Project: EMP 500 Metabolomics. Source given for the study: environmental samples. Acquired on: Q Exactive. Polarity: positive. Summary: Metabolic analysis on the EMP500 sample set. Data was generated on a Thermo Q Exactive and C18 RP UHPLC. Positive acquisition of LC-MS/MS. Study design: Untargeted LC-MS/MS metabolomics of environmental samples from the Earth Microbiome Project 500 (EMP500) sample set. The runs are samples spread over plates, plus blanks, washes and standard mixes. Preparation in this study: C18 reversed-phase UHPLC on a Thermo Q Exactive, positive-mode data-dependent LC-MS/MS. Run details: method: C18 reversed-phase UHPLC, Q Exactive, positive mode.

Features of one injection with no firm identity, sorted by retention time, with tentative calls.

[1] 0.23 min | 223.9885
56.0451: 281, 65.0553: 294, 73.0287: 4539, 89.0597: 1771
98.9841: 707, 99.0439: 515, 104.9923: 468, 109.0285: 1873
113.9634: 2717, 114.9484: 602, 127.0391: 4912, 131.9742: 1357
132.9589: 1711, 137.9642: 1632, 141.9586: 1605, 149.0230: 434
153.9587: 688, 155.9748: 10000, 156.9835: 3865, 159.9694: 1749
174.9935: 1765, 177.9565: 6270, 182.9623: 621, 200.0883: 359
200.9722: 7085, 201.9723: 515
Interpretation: Reads as inorganic or metal-containing ion.

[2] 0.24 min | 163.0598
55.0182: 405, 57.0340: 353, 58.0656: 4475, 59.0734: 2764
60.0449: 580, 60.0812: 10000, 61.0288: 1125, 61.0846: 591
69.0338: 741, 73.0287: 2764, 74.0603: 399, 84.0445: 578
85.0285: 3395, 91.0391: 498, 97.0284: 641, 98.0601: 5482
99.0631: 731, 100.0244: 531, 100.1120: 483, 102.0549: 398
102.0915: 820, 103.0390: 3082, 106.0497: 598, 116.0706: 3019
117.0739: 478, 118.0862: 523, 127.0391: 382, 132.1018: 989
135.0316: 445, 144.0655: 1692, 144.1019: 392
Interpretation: Ion formula probably C6H11O5+.

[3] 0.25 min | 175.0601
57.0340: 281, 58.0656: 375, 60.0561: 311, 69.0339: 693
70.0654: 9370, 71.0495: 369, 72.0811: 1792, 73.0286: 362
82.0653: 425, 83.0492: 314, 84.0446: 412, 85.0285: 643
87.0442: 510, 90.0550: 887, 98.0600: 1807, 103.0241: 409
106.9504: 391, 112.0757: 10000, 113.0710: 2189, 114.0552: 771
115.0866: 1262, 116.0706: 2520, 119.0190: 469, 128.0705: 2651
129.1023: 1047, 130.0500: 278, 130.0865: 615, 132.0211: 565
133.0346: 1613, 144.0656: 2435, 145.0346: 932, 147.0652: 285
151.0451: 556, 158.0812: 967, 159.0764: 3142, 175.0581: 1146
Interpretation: Small ions: 114.0552 C5H8NO2+, 87.0442 C4H7O2+, 85.0285 C4H5O2+, 70.0654 C4H8N+, 69.0339 C4H5O+. Commonly read as 70.0654 (proline immonium), though other structures fit.

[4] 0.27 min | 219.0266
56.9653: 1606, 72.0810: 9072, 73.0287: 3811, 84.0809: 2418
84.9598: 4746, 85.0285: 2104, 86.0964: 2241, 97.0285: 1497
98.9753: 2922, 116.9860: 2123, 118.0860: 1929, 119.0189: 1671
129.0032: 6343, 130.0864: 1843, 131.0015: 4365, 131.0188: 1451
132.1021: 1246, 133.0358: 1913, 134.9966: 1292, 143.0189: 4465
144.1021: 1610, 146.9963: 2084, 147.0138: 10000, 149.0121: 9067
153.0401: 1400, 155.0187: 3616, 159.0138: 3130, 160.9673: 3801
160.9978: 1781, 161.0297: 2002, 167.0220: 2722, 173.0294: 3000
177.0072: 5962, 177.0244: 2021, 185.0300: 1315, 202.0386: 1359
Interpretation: Small ions: 85.0285 C4H5O2+, 73.0287 C3H5O2+.

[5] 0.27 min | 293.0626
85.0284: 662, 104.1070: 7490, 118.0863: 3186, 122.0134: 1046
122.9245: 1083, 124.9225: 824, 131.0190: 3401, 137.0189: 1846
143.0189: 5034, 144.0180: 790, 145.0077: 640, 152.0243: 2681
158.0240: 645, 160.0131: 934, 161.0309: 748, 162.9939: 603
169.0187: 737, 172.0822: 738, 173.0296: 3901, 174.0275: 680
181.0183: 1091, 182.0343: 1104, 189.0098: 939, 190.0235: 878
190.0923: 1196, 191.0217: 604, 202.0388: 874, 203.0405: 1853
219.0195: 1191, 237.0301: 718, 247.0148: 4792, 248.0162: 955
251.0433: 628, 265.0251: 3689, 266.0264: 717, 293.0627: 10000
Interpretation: Small ions: 118.0863 C5H12NO2+, 85.0284 C4H5O2+.

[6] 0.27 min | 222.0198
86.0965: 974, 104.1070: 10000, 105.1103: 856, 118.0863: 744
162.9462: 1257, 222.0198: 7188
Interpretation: Ion formula probably C5H13KNO4S+. This scan alone may not settle the call. Some main peaks are unassigned, so the spectrum may be mixed.

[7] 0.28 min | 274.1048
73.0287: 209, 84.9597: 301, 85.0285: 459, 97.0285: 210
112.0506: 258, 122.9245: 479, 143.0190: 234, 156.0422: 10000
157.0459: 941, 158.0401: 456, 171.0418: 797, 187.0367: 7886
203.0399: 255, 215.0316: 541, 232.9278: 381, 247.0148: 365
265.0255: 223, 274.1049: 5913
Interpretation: Ranked ion formulas (unconfirmed): C8H21NO7P+ (61% of fragment height).

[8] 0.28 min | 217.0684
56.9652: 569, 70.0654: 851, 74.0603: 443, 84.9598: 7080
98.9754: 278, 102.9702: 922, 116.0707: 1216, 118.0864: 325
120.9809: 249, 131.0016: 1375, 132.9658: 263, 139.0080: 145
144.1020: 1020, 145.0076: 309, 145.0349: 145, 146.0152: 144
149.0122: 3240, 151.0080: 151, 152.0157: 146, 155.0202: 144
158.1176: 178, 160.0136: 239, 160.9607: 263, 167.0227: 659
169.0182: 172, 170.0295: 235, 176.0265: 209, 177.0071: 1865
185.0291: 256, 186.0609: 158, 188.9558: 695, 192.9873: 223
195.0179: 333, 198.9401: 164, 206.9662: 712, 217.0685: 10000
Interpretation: Small ions: 74.0603 C3H8NO+, 70.0654 C4H8N+.

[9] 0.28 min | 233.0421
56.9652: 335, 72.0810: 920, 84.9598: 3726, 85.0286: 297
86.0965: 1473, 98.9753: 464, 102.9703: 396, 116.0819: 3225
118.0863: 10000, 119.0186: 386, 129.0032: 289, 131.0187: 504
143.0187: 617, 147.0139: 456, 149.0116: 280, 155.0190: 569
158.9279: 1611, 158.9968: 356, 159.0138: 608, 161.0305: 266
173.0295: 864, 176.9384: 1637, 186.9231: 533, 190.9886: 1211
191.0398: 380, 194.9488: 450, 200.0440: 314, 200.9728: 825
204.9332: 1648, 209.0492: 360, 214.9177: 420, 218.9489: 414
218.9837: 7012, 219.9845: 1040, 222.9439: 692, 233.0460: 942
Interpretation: Small ions: 72.0810 C4H10N+.

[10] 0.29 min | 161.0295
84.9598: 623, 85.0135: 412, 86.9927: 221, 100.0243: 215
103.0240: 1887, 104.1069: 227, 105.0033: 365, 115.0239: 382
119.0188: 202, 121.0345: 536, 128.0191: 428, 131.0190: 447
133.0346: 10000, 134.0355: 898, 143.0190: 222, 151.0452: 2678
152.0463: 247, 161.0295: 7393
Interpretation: Probably not a sample metabolite as such: magnesium adduct ion, MgC4H9O5+.

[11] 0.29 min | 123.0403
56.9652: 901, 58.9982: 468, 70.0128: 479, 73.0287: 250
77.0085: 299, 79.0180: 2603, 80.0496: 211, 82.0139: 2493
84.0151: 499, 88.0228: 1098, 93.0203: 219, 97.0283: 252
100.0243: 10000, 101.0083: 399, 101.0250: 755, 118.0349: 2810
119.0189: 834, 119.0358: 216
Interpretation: Probably not a sample metabolite as such: magnesium adduct ion, MgC4H7N2O+. This scan alone may not settle the call.

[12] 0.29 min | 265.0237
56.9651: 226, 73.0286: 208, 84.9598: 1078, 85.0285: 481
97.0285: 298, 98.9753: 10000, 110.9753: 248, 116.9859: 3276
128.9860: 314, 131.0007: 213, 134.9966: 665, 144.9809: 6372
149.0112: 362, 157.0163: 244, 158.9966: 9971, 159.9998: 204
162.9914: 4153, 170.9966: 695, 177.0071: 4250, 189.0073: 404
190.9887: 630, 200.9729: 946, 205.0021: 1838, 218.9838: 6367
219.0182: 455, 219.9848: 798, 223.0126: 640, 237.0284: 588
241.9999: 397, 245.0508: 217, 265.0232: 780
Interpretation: Probably not a sample metabolite as such: calcium adduct ion, CaC8H12NO5Na+.

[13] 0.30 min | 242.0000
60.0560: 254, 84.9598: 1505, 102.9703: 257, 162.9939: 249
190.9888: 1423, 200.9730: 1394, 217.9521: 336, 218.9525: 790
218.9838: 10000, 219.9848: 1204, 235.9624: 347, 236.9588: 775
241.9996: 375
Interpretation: Reads as inorganic or metal-containing ion.

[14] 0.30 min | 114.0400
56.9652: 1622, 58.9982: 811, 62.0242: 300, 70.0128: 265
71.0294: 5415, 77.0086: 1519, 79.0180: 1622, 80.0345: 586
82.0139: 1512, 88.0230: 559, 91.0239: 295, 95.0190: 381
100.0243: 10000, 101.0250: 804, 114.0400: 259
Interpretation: Precursor loses CH4O to 82.0139.

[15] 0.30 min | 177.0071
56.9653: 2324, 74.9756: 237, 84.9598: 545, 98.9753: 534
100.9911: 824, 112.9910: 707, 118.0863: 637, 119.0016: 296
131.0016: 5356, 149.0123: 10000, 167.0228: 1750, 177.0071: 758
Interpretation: Probably not a sample metabolite as such: calcium adduct ion, CaC4H9O5+.

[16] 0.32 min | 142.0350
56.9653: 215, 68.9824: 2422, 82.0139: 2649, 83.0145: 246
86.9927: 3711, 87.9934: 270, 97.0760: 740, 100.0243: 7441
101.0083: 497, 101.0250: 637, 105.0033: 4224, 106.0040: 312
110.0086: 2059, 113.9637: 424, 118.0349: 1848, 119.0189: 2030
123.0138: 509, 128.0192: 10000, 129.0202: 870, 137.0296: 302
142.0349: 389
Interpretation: Precursor loses CH4O to 110.0086, C2H2O to 100.0243, C2H4O2 to 82.0139.
